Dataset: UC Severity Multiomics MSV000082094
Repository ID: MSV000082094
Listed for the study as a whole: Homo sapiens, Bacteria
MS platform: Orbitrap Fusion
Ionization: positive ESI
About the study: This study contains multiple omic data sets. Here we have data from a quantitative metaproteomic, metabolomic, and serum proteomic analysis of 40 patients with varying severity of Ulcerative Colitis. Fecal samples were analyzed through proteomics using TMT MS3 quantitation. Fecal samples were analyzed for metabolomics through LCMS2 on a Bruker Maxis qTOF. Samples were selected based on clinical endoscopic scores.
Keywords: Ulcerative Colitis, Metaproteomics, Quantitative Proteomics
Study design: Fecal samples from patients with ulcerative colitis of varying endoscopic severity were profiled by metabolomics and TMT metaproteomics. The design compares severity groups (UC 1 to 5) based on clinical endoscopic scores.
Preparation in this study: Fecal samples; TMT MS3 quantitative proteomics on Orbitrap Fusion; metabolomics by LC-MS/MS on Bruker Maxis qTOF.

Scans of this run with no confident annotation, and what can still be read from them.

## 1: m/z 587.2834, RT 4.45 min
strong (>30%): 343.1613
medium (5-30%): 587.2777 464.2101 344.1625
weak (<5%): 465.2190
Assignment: Ion formula C33H39N4O6+; adduct and structure open. This scan alone may not settle the call.

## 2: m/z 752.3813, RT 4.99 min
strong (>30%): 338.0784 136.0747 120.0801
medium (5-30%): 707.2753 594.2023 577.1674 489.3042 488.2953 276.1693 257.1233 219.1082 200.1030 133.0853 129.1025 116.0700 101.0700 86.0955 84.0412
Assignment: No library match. No confident formula. By mass alone: 133.0853 C6H13O3+, 120.0801 C8H10N+, 116.0700 C5H10NO2+, 101.0700 C4H9N2O+, 86.0955 C5H12N+.

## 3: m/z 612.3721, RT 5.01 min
strong (>30%): 415.3000 414.2957
medium (5-30%): 609.2922 432.3025 340.2649 339.2641 321.2551 [C24H33+] 306.2018 304.1891 [C18H26NO3+] 250.1442 213.1641 201.1637 [C15H21+] 189.1588 175.1430 163.1460 161.1321 [C12H17+] 158.0825
weak (<5%): 183.1521
Assignment: Tentative composition C32H54NO10+. Another ion of the same compound would help confirm this. Estimated probability 0.62.

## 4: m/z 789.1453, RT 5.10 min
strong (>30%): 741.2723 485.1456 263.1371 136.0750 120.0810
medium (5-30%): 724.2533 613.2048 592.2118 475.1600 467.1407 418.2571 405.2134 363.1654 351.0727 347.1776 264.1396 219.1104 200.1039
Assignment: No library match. No confident formula. By mass alone: 136.0750 C8H10NO+.

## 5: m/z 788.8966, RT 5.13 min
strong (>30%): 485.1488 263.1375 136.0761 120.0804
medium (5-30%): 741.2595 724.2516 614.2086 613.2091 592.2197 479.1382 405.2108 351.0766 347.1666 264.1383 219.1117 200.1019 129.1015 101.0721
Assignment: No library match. No confident formula. By mass alone: 129.1015 C6H13N2O+, 120.0804 C8H10N+.

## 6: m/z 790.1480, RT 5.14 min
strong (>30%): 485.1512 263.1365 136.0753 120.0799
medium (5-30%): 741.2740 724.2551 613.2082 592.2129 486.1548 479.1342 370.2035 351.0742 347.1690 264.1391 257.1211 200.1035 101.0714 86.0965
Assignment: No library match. No confident formula. By mass alone: 136.0753 C8H10NO+, 120.0799 C8H10N+, 86.0965 C5H12N+.

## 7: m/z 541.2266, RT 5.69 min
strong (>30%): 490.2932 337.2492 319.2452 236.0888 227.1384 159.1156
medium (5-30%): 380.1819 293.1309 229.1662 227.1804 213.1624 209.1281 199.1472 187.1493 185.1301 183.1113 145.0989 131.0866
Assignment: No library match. No confident formula. By mass alone: 159.1156 C12H15+.

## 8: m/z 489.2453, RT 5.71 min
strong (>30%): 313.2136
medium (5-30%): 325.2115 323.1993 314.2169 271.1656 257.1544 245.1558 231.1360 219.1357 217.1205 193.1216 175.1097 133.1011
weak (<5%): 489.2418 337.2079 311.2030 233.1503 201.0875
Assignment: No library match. No confident formula. Neutral losses: C6H8O6 to 313.2136. By mass alone: 133.1011 C10H13+.

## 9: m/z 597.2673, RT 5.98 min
strong (>30%): 597.2697 [C34H37N4O6+ (precursor)] 311.1386 [C18H19N2O3+] 297.1210 [C17H17N2O3+]
medium (5-30%): 537.2458 [C32H33N4O4+ (loss of C2H4O2)] 404.1872 314.1621 [C21H20N3+] 313.1490 [C13H21N4O5+] 312.1382 [C22H18NO+] 299.1329 [C12H19N4O5+] 298.1200 253.1304 238.1094 205.0691 [C8H13O6+]
weak (<5%): 569.2838 508.2091 [C32H30NO5+ (loss of C2H7N3O)] 280.1097 [C21H14N+] 279.1173 249.1846 [C16H25O2+]
Assignment: Ion C34H37N4O6+, likely [M+H]+ of C34H36N4O6; structure open. Class: Tetrapyrroles and derivatives. Estimated probability 0.87.
Chance of each structure for C34H36N4O6 [M+H]+: C=CC1=C(C)C(C=c2[nH]c(=Cc3[nH]c(C=C4NC(=O)C(C)=C4C=C)c(C)c3CCC(=O)O)c(CCC(=O)OC)c2C)=NC1=O (in silico), p=0.05; C=CC1=C(C)C(C=c2[nH]c(=Cc3[nH]c(C=C4NC(=O)C(C)=C4C=C)c(C)c3CCC(=O)OC)c(CCC(=O)O)c2C)=NC1=O (in silico), p=0.05; not listed, p=0.90

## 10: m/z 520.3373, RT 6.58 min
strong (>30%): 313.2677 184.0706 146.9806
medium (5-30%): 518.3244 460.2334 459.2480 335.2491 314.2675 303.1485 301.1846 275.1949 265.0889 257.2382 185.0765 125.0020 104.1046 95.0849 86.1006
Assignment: Tentative composition C26H51NO7P+. This scan alone may not settle the call.

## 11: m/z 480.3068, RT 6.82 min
strong (>30%): 339.2858 184.0723 [C5H15NO4P+] 104.1059 [C5H14NO+]
medium (5-30%): 340.2915 309.2972 308.2895 247.2399 [C18H31+] 200.1096 190.1272 181.0215 124.9976 121.1003 [C9H13+] 121.0593 109.1003 [C8H13+] 86.0935
weak (<5%): 277.1092 125.0642 83.0824
Assignment: Tentative composition C23H47NO7P+. This spectrum alone may not be enough to confirm it. Estimated probability 0.74.

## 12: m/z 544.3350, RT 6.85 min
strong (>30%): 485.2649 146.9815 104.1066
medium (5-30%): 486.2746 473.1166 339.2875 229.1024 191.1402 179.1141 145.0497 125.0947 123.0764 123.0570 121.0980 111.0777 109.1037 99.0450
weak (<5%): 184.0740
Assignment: Ion formula C26H52NNaO7P+; adduct and structure open.

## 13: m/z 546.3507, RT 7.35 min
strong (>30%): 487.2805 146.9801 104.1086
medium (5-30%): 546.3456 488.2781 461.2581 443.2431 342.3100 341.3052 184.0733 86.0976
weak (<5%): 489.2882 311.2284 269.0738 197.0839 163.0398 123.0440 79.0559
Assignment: Ion formula C26H54NNaO7P+; adduct and structure open. Another ion of the same compound would help confirm this.

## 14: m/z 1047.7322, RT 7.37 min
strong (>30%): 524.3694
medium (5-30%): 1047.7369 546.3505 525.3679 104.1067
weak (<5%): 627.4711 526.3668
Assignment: Ion formula C52H109N2O14P2+; adduct and structure open. Much of the strong signal is not assigned to this ion.

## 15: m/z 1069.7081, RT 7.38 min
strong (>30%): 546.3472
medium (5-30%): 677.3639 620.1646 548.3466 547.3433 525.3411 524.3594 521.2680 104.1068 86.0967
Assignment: Ion formula C52H108N2NaO14P2+; adduct and structure open. Another ion of the same compound would help confirm this. Much of the strong signal is not assigned to this ion.

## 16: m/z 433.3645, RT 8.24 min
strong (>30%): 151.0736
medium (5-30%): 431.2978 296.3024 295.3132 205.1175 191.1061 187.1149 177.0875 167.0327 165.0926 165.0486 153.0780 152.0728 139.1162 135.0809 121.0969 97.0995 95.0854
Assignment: Tentative composition C28H49O3+. This scan alone may not settle the call. Much of the strong signal is not assigned to this ion.

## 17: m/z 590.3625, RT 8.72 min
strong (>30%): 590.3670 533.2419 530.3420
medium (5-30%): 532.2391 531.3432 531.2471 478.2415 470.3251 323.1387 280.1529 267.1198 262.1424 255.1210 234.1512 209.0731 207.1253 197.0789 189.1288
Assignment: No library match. No confident formula. Neutral losses: C2H4O2 to 530.3420.

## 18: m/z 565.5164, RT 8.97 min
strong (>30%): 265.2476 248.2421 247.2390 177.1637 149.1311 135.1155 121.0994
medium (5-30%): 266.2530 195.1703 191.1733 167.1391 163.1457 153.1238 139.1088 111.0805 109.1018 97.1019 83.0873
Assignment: Tentative composition C36H69O4+. This spectrum alone may not be enough to confirm it. Much of the strong signal is not assigned to this ion.

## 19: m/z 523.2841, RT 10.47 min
strong (>30%): 521.2632 279.1205 [C15H19O5+] 267.1177 [C12H20NaO5+] 265.1013 251.1250 [C12H20NaO4+] 237.1094 [C11H18NaO4+] 235.1262 221.1147 [C11H18NaO3+] 209.0767 [C9H14NaO4+] 195.0998 [C11H15O3+] 193.0825 [C9H14NaO3+] 181.0821 [C8H14NaO3+] 179.1033 [C9H16NaO2+] 179.0669 [C8H12NaO3+] 163.0726 [C8H12NaO2+] 137.0588 [C8H9O2+] 123.0412 [C5H8NaO2+] 109.1003 [C8H13+]
Assignment: Tentative composition C26H44NaO9+. Estimated probability 0.66.
